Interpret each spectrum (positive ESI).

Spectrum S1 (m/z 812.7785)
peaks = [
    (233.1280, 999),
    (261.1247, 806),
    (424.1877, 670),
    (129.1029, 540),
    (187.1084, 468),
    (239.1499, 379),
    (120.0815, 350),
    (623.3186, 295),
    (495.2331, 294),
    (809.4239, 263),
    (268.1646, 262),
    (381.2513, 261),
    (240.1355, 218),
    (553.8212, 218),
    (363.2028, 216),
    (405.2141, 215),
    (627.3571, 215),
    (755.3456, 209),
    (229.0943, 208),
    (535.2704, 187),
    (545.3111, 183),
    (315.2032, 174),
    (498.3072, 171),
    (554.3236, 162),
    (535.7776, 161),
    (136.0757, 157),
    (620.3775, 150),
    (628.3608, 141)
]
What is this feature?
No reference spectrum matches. Formula: undetermined. By mass alone: 129.1029 C6H13N2O+, 120.0815 C8H10N+. Commonly read as 120.0815 (phenylalanine immonium), though other structures fit. tR 4.3 min.

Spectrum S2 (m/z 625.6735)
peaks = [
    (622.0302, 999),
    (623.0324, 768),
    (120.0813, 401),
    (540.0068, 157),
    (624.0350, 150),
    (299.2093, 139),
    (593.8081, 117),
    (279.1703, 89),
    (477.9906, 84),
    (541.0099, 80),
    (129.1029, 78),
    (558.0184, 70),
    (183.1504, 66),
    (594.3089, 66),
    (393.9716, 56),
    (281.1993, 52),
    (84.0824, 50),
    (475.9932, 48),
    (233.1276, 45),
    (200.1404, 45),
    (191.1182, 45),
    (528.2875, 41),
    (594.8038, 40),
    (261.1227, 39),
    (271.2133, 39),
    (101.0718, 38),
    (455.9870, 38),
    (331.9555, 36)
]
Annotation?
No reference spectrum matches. Formula: undetermined. By mass alone: 129.1029 C6H13N2O+, 120.0813 C8H10N+. Commonly read as 120.0813 (phenylalanine immonium), though other structures fit. tR 4.3 min.

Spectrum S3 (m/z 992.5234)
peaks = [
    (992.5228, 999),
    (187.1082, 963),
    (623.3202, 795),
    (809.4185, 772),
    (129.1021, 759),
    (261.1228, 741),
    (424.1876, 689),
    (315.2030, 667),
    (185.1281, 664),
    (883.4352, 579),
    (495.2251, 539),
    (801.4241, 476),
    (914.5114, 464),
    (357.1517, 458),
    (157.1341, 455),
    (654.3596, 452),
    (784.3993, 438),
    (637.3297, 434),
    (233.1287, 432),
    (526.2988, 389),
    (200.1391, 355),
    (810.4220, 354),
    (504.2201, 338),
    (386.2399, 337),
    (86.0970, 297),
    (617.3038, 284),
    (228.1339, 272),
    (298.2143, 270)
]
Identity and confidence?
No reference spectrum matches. Formula: undetermined. By mass alone: 157.1341 C8H17N2O+, 86.0970 C5H12N+. Commonly read as 86.0970 (leucine or isoleucine immonium), though other structures fit. tR 4.4 min.

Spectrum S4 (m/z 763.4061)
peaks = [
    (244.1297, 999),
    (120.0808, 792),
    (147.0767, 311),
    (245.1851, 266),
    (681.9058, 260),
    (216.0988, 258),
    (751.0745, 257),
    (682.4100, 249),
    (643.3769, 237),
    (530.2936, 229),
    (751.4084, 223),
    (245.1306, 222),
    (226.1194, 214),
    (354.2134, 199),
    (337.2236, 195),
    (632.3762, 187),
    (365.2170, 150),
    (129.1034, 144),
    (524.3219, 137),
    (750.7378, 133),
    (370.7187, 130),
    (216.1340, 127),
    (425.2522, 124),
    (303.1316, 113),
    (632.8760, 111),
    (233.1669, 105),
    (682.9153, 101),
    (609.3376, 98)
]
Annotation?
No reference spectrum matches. Formula: undetermined. By mass alone: 147.0767 C5H11N2O3+, 129.1034 C6H13N2O+, 120.0808 C8H10N+. Commonly read as 120.0808 (phenylalanine immonium), though other structures fit. tR 4.5 min.

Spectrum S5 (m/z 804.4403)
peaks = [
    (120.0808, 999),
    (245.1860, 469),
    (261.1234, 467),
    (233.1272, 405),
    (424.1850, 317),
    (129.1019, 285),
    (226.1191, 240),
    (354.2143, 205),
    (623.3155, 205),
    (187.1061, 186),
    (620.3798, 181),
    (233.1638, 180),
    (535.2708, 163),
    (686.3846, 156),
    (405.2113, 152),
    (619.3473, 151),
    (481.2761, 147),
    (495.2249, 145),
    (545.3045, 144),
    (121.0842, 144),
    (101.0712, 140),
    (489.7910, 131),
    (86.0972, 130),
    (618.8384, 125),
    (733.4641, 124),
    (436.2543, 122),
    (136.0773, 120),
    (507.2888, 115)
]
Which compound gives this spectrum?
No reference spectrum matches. Formula: undetermined. By mass alone: 120.0808 C8H10N+, 101.0712 C4H9N2O+, 86.0972 C5H12N+. Commonly read as 120.0808 (phenylalanine immonium), though other structures fit. tR 4.5 min.

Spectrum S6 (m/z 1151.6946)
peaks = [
    (1151.6932, 999, "C56H91N14O12+ precursor"),
    (410.2495, 17),
    (1138.0737, 8),
    (1052.6122, 7, "C52H82N11O12+ (loss of C4H9N3)"),
    (694.3696, 7),
    (1134.6718, 7, "C56H88N13O12+ (loss of NH3)"),
    (1135.6687, 6, "C55H87N14O12+ (loss of CH4)"),
    (666.3661, 6),
    (682.4130, 6),
    (254.1461, 6, "C7H20N5O5+"),
    (1048.5557, 5)
]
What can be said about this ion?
Ion formula probably C56H91N14O12+. tR 4.5 min.
Structure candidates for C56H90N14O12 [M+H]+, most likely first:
CCC(C)C(NC(=O)C(NC(=O)C1CCCN1C(=O)C(Cc1ccccc1)NC(=O)C1CCCN1C(=O)CNC(=O)C(CCCN=C(N)N)NC(=O)C(NC(=O)C1CCCN1C(=O)CN)C(C)C)C(C)CC)C(=O)NC(C(=O)O)C(C)C, p=0.22
not listed, p=0.78

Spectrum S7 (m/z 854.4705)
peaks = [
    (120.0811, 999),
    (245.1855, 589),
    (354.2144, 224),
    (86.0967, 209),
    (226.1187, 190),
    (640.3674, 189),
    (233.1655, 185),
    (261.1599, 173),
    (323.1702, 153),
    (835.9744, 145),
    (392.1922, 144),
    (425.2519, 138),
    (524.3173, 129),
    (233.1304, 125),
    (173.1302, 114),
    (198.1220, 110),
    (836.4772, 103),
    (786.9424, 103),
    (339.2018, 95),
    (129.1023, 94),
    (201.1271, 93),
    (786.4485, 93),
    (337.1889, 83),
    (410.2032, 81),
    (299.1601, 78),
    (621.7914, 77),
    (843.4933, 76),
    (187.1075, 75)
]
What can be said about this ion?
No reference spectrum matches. Formula: undetermined. By mass alone: 120.0811 C8H10N+, 86.0967 C5H12N+. Commonly read as 120.0811 (phenylalanine immonium), 86.0967 (leucine or isoleucine immonium), though other structures fit. tR 4.6 min.

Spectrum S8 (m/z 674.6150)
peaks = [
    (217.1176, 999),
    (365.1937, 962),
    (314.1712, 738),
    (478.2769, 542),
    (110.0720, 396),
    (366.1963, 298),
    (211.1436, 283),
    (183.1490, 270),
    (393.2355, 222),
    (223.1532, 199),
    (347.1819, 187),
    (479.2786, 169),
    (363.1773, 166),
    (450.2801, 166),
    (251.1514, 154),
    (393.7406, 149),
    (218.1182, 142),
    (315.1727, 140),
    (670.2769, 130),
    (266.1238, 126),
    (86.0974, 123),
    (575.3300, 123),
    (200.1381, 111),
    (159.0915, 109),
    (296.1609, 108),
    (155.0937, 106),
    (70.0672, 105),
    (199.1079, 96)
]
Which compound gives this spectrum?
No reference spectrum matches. Formula: undetermined. By mass alone: 159.0915 C10H11N2+, 86.0974 C5H12N+. tR 4.7 min.

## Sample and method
Source given for the study: food metagenome
Acquired on: maXis
Material: food and beverage
Method: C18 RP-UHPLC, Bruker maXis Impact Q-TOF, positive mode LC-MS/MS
Extract: ethanol
Dataset: Global Foodomics dataset 3500
Tags: food
Accession: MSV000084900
